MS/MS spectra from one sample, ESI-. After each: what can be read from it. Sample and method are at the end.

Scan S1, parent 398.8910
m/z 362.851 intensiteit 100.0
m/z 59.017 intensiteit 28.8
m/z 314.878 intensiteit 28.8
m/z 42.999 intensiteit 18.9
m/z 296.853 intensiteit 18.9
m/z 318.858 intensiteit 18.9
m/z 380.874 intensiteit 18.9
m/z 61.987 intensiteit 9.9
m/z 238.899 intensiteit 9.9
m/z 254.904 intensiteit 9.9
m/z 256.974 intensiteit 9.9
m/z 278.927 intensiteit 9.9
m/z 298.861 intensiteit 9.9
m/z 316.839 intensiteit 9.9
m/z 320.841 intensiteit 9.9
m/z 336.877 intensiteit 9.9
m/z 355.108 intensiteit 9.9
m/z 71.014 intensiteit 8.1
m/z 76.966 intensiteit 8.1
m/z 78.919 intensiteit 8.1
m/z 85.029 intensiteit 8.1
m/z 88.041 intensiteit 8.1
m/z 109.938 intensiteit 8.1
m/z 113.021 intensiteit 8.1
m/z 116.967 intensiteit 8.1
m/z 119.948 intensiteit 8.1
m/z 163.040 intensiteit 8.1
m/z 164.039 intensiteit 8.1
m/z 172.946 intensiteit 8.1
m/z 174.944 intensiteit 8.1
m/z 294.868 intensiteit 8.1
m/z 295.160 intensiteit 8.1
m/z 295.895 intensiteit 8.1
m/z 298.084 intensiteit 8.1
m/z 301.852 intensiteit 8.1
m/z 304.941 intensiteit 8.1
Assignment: Fragments with one fitting formula: 88.041 C3H6NO2-, 71.014 C3H3O2-. Retention time: 584 s.

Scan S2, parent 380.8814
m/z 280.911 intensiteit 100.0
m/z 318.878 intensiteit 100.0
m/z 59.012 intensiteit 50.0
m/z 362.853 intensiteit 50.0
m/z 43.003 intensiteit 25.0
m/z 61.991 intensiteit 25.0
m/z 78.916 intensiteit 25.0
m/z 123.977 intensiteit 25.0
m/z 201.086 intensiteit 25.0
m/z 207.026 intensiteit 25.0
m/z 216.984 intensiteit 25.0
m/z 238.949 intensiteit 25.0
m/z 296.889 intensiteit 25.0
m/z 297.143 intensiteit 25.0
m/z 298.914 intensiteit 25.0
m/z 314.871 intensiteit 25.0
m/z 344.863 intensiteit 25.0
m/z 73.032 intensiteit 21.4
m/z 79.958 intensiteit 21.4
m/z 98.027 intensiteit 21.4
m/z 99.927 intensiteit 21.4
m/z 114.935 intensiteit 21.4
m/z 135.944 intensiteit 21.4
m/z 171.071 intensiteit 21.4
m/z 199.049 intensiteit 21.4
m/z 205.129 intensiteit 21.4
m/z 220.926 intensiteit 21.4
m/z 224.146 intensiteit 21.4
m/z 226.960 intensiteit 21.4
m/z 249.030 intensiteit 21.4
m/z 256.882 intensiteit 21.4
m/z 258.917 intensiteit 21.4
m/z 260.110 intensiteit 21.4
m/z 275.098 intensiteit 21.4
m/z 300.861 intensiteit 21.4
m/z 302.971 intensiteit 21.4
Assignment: Neutral losses: 2 H2O to 344.863. Fragments with one fitting formula: 98.027 C4H4NO2-. Retention time: 585 s.

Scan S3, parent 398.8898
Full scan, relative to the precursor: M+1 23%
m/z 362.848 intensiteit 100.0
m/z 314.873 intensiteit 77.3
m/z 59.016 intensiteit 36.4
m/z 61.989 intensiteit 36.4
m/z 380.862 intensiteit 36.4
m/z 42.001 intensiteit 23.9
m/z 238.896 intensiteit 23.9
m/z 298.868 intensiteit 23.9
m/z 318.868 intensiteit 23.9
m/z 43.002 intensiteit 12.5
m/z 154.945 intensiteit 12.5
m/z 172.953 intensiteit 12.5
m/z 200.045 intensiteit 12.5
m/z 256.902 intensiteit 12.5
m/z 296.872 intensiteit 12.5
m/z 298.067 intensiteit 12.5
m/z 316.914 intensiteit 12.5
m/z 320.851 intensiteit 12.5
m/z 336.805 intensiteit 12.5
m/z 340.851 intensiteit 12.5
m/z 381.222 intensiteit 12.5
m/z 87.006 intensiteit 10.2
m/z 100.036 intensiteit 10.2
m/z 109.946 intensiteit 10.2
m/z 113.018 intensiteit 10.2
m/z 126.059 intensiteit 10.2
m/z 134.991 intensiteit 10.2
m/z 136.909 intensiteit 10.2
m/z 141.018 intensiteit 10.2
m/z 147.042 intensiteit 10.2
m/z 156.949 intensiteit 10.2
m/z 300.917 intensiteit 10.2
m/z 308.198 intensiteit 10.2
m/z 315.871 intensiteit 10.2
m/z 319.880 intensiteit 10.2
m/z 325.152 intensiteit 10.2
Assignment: Neutral losses: H3PO4 to 300.917. Fragments with one fitting formula: 59.016 C2H3O2-. Retention time: 585 s.

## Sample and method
Organism: Haliotis discus hannai
Acquired on: ABI Sciex 5600 TripleTOF
Study design: Juvenile Pacific abalone were acclimated at 10 °C or 30 °C for 62 days, then exposed to acute 31 °C heat stress. Hepatopancreas metabolomes were compared before and after heat exposure to study metabolic adaptation to heat.
Material: hepatopancreas
Acclimation: 30 °C for 62 days
Method: negative ion mode, HILIC
Treatment: 31 °C acute heat for 3 hours
Sample metadata: chromatography: HILIC; Acquity UPLC BEH Amide (100 x 2.1mm, 1.7µm)
Data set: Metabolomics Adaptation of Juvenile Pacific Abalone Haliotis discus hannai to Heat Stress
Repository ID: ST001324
